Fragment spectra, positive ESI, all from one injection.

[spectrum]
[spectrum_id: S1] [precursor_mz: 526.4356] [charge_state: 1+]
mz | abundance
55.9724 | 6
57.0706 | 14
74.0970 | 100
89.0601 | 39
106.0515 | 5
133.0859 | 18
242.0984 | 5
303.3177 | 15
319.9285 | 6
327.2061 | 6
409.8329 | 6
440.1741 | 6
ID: Fragments with one fitting formula: 133.0859 C6H13O3+, 89.0601 C4H9O2+, 74.0970 C4H12N+. Commonly read as 133.0859 (polyethylene glycol unit), 89.0601 (polyethylene glycol unit), though other structures fit. Observed at 7.2 min.

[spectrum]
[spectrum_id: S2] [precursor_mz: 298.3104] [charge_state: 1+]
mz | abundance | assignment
57.0705 | 7 | C4H9+
58.0294 | 3 | C2H4NO+
69.0705 | 1 | C5H9+
71.0861 | 3 | C5H11+
74.0969 | 10 | C4H12N+
85.1013 | 2 | C6H13+
88.0762 | 2 | C4H10NO+
102.0917 | 7 | C5H12NO+
116.1071 | 4 | C6H14NO+
130.1225 | 1 | C7H16NO+
280.2978 | 1 | 
298.3090 | 100 | C19H40NO+ precursor
ID: [M+H]+ of C19H39NO; a weak lead is N,N-diethylpentadecanamide, CCCCCCCCCCCCCCC(=O)N(CC)CC or something close to it. Class: Fatty Acyls. Confidence 0.51. Observed at 6.6 min.
Structure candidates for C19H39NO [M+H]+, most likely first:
  N,N-diethylpentadecanamide, CCCCCCCCCCCCCCC(=O)N(CC)CC, p=0.38
  other, p=0.62

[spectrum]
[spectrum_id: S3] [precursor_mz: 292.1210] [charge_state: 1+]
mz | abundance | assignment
70.0406 | 100 | 
125.0154 | 23 | C7H6Cl+ chlorobenzyl
220.2256 | 11 | 
292.1199 | 8 | C15H19ClN3O+ precursor
ID: [M+H]+ of C15H18ClN3O, probably Uniconazole, CC(C)(C)C(O)C(=Cc1ccc(Cl)cc1)n1cncn1. Confidence 0.71. Observed at 8.4 min.
Structure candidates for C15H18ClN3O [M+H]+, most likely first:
  Uniconazole, CC(C)(C)C(O)C(=Cc1ccc(Cl)cc1)n1cncn1, p=0.71
  CC(C)(C)C(O)C(=Cc1ccc(Cl)cc1)n1cnnc1, p=0.03
  other, p=0.26

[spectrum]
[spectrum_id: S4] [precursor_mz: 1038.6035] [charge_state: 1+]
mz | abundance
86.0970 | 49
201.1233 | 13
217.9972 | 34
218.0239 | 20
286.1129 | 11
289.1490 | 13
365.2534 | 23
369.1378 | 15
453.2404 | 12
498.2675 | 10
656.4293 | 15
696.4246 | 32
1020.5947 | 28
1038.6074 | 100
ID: Mass differences fit H2O to 1020.5947. Fragments with one fitting formula: 86.0970 C5H12N+. Commonly read as 86.0970 (leucine or isoleucine immonium), though other structures fit. Observed at 6.0 min.

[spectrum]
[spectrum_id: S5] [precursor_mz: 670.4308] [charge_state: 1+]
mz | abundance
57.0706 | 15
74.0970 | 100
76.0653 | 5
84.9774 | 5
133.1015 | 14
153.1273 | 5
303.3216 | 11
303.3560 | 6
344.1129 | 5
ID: Fragments with one fitting formula: 153.1273 C10H17O+, 133.1015 C10H13+, 74.0970 C4H12N+. Observed at 6.5 min.

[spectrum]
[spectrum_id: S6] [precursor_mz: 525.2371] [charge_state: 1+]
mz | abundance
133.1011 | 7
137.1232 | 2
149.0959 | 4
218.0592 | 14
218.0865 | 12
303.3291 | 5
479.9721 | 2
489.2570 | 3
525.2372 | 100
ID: Fragments with one fitting formula: 149.0959 C10H13O+, 133.1011 C10H13+. Observed at 6.2 min.

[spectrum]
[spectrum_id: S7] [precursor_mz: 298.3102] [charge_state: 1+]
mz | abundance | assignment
55.0549 | 9 | C4H7+
57.0706 | 25 | C4H9+
69.0705 | 18 | C5H9+
70.0658 | 15 | C4H8N+
71.0862 | 9 | C5H11+
74.0969 | 53 | C4H12N+
83.0859 | 10 | C6H11+
84.0812 | 20 | C5H10N+
85.1015 | 7 | C6H13+
298.3099 | 100 | C19H40NO+ precursor
ID: Ion C19H40NO+, likely [M+H]+ of C19H39NO; structure open. Confidence 0.86. Observed at 7.1 min.

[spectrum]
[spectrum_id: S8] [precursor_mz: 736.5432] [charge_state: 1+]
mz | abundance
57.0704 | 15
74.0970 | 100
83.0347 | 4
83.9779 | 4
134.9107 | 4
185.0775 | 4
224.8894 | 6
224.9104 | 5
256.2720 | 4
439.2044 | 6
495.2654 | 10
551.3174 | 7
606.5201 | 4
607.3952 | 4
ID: Fragments with one fitting formula: 74.0970 C4H12N+, 57.0704 C4H9+. Observed at 6.5 min.

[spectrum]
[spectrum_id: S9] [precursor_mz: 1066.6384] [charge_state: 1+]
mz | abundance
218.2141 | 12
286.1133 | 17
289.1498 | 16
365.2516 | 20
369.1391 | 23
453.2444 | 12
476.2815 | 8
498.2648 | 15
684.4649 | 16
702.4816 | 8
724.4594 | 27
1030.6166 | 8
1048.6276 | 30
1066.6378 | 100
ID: Mass differences fit H2O to 1048.6276, 2 H2O to 1030.6166. Observed at 6.2 min.

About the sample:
Organism: Bacillus subtilis
Instrument: Q Exactive HF
Preparation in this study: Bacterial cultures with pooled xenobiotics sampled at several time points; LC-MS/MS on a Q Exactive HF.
Time: time point 3
Method: Q Exactive HF
Title: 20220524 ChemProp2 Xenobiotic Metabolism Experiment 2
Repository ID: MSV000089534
